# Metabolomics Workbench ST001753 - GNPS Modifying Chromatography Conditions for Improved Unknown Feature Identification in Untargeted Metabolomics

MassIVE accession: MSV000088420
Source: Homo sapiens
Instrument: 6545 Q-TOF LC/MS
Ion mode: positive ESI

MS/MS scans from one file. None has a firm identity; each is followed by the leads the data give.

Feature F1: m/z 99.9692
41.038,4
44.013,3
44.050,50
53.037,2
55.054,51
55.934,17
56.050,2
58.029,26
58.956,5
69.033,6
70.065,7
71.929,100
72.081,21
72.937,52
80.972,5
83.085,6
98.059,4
Formula: undetermined. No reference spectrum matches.

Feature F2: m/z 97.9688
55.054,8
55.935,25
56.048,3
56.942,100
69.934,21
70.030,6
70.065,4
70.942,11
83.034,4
Reads as inorganic or metal-containing ion.

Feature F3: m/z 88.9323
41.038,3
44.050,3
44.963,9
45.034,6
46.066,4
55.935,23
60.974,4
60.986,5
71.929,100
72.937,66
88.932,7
Reads as inorganic or metal-containing ion.

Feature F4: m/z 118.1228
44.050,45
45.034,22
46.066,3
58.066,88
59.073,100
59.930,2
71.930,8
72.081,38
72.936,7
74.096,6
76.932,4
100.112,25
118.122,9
[M+H]+ of C6H15NO, probably N,N-Diethylethanolamine, CCN(CC)CCO. Likely class: Organonitrogen compounds.
Possible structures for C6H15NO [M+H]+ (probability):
- N,N-Diethylethanolamine, CCN(CC)CCO 0.80
- none of these 0.20
Fragment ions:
- 44.050 = C2H6N+ loss of C4H10O
- 45.034 = C2H5O+ loss of C4H11N
- 58.066 = C3H8N+ loss of C3H8O
- 72.081 = C4H10N+ loss of C2H6O
- 74.096 = C4H12N+ loss of C2H4O
- 100.112 = C6H14N+ loss of H2O
- 118.122 = C6H16NO+ (precursor)

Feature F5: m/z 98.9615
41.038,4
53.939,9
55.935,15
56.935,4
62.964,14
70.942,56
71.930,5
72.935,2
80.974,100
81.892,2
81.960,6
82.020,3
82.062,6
Reads as inorganic or metal-containing ion.

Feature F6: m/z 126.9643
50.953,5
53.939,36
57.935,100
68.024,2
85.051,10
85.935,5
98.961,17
Reads as inorganic or metal-containing ion.

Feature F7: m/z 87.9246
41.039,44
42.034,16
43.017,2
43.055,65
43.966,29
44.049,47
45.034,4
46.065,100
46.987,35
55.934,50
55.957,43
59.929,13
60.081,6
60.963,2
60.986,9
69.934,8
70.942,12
Neutral losses: CO to 59.929. Formula: undetermined. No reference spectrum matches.

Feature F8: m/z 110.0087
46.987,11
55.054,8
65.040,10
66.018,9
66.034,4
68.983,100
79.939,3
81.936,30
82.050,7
Reads as inorganic or metal-containing ion.

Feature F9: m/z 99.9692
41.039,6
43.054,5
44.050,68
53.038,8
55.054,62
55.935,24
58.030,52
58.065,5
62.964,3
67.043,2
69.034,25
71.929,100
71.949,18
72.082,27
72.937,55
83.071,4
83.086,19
Formula: undetermined. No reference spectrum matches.

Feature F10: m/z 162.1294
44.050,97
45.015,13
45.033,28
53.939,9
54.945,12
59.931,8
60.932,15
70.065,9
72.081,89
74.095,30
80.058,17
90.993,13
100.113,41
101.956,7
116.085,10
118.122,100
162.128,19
Small ions: 70.065 C4H8N+, 44.050 C2H6N+. Formula: undetermined. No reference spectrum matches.

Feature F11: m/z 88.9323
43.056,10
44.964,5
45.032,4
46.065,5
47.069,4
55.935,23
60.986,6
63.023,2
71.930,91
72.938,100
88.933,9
Reads as inorganic or metal-containing ion.

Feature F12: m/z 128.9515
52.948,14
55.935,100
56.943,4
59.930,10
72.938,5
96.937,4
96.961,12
Reads as inorganic or metal-containing ion.

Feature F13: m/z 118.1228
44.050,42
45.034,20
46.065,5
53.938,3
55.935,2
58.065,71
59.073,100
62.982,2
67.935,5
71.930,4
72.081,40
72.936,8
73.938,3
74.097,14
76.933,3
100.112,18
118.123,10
[M+H]+ of C6H15NO, probably N,N-Diethylethanolamine, CCN(CC)CCO.
Possible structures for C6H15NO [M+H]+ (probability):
- N,N-Diethylethanolamine, CCN(CC)CCO 0.80
- none of these 0.20
Fragment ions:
- 44.050 = C2H6N+ loss of C4H10O
- 45.034 = C2H5O+ loss of C4H11N
- 46.065 = C2H8N+ loss of C4H8O
- 58.065 = C3H8N+ loss of C3H8O
- 72.081 = C4H10N+ loss of C2H6O
- 74.097 = C4H12N+ loss of C2H4O
- 100.112 = C6H14N+ loss of H2O
- 118.123 = C6H16NO+ (precursor)

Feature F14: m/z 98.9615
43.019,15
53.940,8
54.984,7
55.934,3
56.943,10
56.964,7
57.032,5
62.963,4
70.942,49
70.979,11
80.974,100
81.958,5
Reads as inorganic or metal-containing ion.

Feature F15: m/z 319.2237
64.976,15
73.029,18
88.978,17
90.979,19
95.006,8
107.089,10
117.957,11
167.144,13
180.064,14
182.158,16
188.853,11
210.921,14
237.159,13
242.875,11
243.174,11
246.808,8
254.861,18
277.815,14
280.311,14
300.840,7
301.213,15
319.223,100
Neutral losses: H2O to 301.213. Small ions: 73.029 C3H5O2+. Formula: undetermined. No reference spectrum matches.
